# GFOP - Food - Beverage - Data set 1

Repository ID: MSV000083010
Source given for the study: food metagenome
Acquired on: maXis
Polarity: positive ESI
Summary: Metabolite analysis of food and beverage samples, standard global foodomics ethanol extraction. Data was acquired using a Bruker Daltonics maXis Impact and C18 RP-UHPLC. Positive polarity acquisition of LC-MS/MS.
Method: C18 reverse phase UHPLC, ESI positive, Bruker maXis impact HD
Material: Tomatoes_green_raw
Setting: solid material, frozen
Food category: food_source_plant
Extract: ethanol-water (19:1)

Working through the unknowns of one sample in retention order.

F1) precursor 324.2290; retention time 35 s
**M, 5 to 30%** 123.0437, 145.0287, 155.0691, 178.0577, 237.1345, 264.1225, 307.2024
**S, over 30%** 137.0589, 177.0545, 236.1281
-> Precursor loses NH3 to 307.2024.

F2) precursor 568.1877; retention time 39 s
**M, 5 to 30%** 85.0285 [C4H5O2+], 165.0541 [C9H9O3+]
**S, over 30%** 127.0387 [C6H7O3+], 141.0547 [C7H9O3+], 145.0494 [C6H9O4+], 159.0286 [C6H7O5+], 207.0669 [C14H9NO+•], 231.0568, 242.1003, 249.0738
-> Ion formula probably C22H34NO16+.

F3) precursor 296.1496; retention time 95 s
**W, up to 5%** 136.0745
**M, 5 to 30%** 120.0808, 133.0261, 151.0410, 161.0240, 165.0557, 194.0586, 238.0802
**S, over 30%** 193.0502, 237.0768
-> The ion is C15H22NO5+.

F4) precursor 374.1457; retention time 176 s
**W, up to 5%** 117.0341, 146.0315, 149.0599, 237.0316, 287.0450
**M, 5 to 30%** 145.0283 [C9H5O2+], 178.0584, 195.0661 [C10H11O4+ (C6H13NO5 lost)]
**S, over 30%** 177.0550 [C10H9O3+ (C6H15NO6 lost)]
-> [M+NH4]+ of C16H20O9; a weak lead is COc1cc(C=CC(=O)O)ccc1OC1OC(CO)C(O)C(O)C1O or something close to it.
Structure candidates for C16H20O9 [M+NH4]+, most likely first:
  0.36 COc1cc(C=CC(=O)O)ccc1OC1OC(CO)C(O)C(O)C1O
  0.12 Feruloyl Hexoside, COc1cc(C=CC(=O)OC2OC(CO)C(O)C(O)C2O)ccc1O
  0.52 none of these

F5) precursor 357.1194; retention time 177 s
**W, up to 5%** 146.0328, 196.0721, 197.0770
**M, 5 to 30%** 110.0704, 145.0280 [C9H5O2+], 149.0612, 151.0762 [C9H11O2+], 178.0574, 195.0671
**S, over 30%** 177.0549 [C10H9O3+ (C6H12O6 lost)]
-> Ion formula probably C16H21O9+. Another ion of the same compound would help confirm this.

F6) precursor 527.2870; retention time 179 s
**W, up to 5%** 112.1116, 164.0429, 509.2774
**M, 5 to 30%** 129.1387 [C7H17N2+], 221.1004, 292.1748, 527.2870 [precursor]
**S, over 30%** 163.0394 [C9H7O3+], 220.0975 [C12H14NO3+], 291.1709 [C16H23N2O3+]
-> Tentatively O=C(C=Cc1ccc(O)c(O)c1)NCCCNCCCCNCCCNC(=O)C=Cc1ccc(O)c(O)c1 (C28H38N4O6, [M+H]+).
Structure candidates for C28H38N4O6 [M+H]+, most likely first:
  0.54 O=C(C=Cc1ccc(O)c(O)c1)NCCCNCCCCNCCCNC(=O)C=Cc1ccc(O)c(O)c1
  0.04 NCCCNCCCCN(CCCNC(=O)C=Cc1ccc(O)c(O)c1)C(=O)C=Cc1ccc(O)c(O)c1
  0.04 NCCCN(CCCCN(CCCN)C(=O)C=Cc1ccc(O)c(O)c1)C(=O)C=Cc1ccc(O)c(O)c1
  0.38 none of these

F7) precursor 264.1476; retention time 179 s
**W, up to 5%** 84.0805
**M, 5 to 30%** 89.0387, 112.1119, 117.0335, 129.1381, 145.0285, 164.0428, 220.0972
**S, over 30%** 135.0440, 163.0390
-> Fragments with one fitting formula: 129.1381 C7H17N2+, 112.1119 C7H14N+, 89.0387 C7H5+.

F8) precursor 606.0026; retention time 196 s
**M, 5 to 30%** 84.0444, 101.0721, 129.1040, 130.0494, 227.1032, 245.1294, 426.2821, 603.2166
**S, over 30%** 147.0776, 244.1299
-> Fragments with one fitting formula: 130.0494 C5H8NO3+, 84.0444 C4H6NO+.

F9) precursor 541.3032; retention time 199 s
**M, 5 to 30%** 292.1736
**S, over 30%** 129.1382 [C7H17N2+], 163.0390 [C9H7O3+], 177.0546 [C10H9O3+], 220.0981, 234.1131 [C13H16NO3+], 291.1695 [C16H23N2O3+], 305.1870 [C17H25N2O3+], 306.1901, 541.3010 [precursor]
-> Likely formula C29H40N4O6 ([M+H]+, ion C29H41N4O6+).
Structure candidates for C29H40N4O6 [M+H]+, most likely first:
  0.16 COc1cc(C=CC(=O)N(CCCNCCCCNCCCN)C(=O)C=Cc2ccc(O)c(O)c2)ccc1O
  0.13 COc1cc(C=CC(=O)NCCCNCCCCNCCCNC(=O)C=Cc2ccc(O)c(O)c2)ccc1O (in silico)
  0.71 none of these

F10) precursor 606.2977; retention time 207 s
**M, 5 to 30%** 85.0278 [C4H5O2+], 97.0288 [C5H5O2+], 127.0375, 146.0536, 219.1031, 299.0893, 325.1135 [C12H21O10+], 443.1228
**S, over 30%** 145.0497 [C6H9O4+], 163.0610 [C6H11O5+]
-> Likely formula C24H44O16 ([M+NH4]+, ion C24H48NO16+).
Structure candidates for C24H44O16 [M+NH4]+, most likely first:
  0.08 CC(C)(C)CCOC1OC(COC2OC(CO)C(O)C(O)C2O)C(O)C(OC2OC(CO)C(O)C(O)C2O)C1O
  0.08 CCCCCCOC1C(OCC(O)C(O)C(O)C(O)C=O)OC(COC2OC(CO)C(O)C(O)C2O)C(O)C1O
  0.04 CCOCC1OC(O)C(OCC)C(OCC)C1OC1OC(CO)C(OC2OC(CO)C(O)C(O)C2O)C(O)C1O
  0.80 none of these

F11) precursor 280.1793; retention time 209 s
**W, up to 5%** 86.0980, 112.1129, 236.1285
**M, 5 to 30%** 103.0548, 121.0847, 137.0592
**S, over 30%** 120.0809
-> Fragments with one fitting formula: 120.0809 C8H10N+, 103.0548 C8H7+.

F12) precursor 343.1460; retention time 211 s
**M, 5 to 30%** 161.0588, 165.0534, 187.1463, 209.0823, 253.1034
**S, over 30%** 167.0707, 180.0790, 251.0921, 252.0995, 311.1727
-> Not annotated.

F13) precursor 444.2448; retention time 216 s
**M, 5 to 30%** 91.0401, 97.0287 [C5H5O2+], 99.0418, 109.0286 [C6H5O2+], 163.0614, 233.0850, 242.0930
**S, over 30%** 85.0282 [C4H5O2+], 127.0389 [C6H7O3+], 145.0495 [C6H9O4+]
-> [M+NH4]+ of C18H34O11; a weak lead is CCCCCCOC1OC(COC2OC(CO)C(O)C(O)C2O)C(O)C(O)C1O or something close to it. Class: Fatty Acyls.
Structure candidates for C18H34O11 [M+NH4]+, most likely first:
  0.25 CCCCCCOC1OC(CO)C(OC2OC(CO)C(O)C(O)C2O)C(O)C1O
  0.04 CCCCCCOC1OC(COC2OC(CO)C(O)C(O)C2O)C(O)C(O)C1O
  0.71 none of these

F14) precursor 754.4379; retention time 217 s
**W, up to 5%** 187.1141, 404.1931 [C18H30NO9+], 551.2347 [C27H37NO11+•], 735.3188, 736.3082, 737.3367, 738.3334, 752.3120
**M, 5 to 30%** 303.0506 [C15H11O7+]
**S, over 30%** 754.4382 [precursor]
-> Ion formula probably C39H64NO13+. Another ion of the same compound would help confirm this.

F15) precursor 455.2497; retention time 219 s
**M, 5 to 30%** 69.0707 [C5H9+], 83.0859 [C6H11+], 85.0280 [C4H5O2+], 115.0387 [C5H7O3+], 145.0487 [C6H9O4+]
**S, over 30%** 97.0287 [C5H5O2+], 125.1327 [C9H17+], 127.0392 [C6H7O3+], 133.0499 [C5H9O4+], 143.1439 [C9H19O+]
-> Likely formula C20H38O11 ([M+H]+, ion C20H39O11+).

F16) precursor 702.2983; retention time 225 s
**W, up to 5%** 137.0602, 145.0499 [C6H9O4+], 175.0754, 189.0918, 237.1125
**M, 5 to 30%** 220.1065
**S, over 30%** 219.1022 [C13H15O3+]
-> [M+NH4]+ of C32H44O16; a weak lead is COc1cc(C2c3cc(O)c(OC)cc3CC(CO)C2COC2OC(CO)C(O)C(O)C2OC2OC(CO)C(O)C(O)C2O)ccc1O or something close to it.
Structure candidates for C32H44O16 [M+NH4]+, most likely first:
  0.13 COc1cc(C2c3cc(O)c(OC)cc3CC(CO)C2COC2OC(CO)C(O)C(O)C2OC2OC(CO)C(O)C(O)C2O)ccc1O
  0.08 Clemastanin B, COc1cc(CC2COC(c3ccc(OC4OC(CO)C(O)C(O)C4O)c(OC)c3)C2CO)ccc1OC1OC(CO)C(O)C(O)C1O
  0.79 none of these

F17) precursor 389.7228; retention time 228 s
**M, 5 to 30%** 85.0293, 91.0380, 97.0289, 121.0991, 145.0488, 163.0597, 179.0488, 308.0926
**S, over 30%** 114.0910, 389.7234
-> Fragments with one fitting formula: 97.0289 C5H5O2+.

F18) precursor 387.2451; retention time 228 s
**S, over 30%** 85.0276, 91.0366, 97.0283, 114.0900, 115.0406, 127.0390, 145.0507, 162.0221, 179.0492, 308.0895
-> Fragments with one fitting formula: 145.0507 C7H5N4+, 127.0390 C6H7O3+, 97.0283 C5H5O2+.

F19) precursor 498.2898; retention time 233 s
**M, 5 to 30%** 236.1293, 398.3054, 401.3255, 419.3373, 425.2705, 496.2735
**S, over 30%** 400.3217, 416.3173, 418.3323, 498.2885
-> Precursor loses SO3 to 418.3323. Candidate ion formulas, none certain: C26H44NO6S+ 0.59. Under C26H44NO6S+: assigned ions: 425.2705 C24H41O4S+, 418.3323 C26H44NO3+, 416.3173 C26H42NO3+, 400.3217 C26H42NO2+, 398.3054 C26H40NO2+.

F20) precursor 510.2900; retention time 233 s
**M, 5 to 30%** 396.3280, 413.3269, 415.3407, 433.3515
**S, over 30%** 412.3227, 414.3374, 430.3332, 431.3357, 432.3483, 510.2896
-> Precursor loses SO3 to 430.3332. Candidate ion formulas, none certain: C27H44NO6S+ 0.28.

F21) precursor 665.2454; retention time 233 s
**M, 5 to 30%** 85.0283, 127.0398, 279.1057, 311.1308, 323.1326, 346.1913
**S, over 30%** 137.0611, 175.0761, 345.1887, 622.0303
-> The ion is C32H41O15+.

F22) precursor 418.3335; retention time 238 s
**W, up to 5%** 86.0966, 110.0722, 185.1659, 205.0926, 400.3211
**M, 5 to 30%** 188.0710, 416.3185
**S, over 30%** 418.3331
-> Precursor loses H2O to 400.3211. Fragments with one fitting formula: 86.0966 C5H12N+.

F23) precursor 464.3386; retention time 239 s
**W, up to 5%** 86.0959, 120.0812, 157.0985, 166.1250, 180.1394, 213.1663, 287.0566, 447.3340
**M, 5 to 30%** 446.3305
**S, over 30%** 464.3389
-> Ion formula probably C27H46NO5+.

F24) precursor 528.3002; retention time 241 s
**W, up to 5%** 167.0716, 412.3231 [C24H46NO2S+ (C3O5 lost)], 413.3286, 432.3414
**M, 5 to 30%** 431.3366, 449.3460
**S, over 30%** 430.3328 [C27H44NO3+ (H2O4S lost)], 448.3435 [C27H46NO4+ (SO3 lost)], 528.2997 [precursor]
-> Likely formula C27H45NO7S ([M+H]+, ion C27H46NO7S+).

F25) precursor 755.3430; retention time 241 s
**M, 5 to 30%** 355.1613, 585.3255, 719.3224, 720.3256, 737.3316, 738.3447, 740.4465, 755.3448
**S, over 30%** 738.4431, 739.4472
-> Precursor loses H2O to 737.3316, 2 H2O to 719.3224.

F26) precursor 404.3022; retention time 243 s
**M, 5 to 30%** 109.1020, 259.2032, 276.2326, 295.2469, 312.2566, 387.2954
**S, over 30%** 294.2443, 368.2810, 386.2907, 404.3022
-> Precursor loses H2O to 386.2907, 2 H2O to 368.2810.

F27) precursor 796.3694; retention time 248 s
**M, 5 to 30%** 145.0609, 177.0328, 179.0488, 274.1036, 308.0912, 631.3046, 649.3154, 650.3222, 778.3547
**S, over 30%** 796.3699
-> Fragments with one fitting formula: 145.0609 C5H9N2O3+.

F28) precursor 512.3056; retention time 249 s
**W, up to 5%** 431.3362, 434.3565
**M, 5 to 30%** 412.3221 [C27H42NO2+ (H4O4S lost)], 415.3413, 430.3332 [C27H44NO3+ (H2O3S lost)], 510.2893
**S, over 30%** 414.3381 [C27H44NO2+ (H2O4S lost)], 432.3488 [C27H46NO3+ (SO3 lost)], 433.3523, 512.3052 [precursor]
-> Likely formula C27H45NO6S ([M+H]+, ion C27H46NO6S+).

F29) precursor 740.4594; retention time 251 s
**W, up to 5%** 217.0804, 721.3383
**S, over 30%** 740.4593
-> Ion formula probably C35H62N7O10+. This scan alone may not settle the call.

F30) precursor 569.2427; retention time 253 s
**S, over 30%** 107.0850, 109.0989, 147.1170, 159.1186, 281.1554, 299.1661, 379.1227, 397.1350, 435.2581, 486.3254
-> Ion formula probably C28H41O10S+.
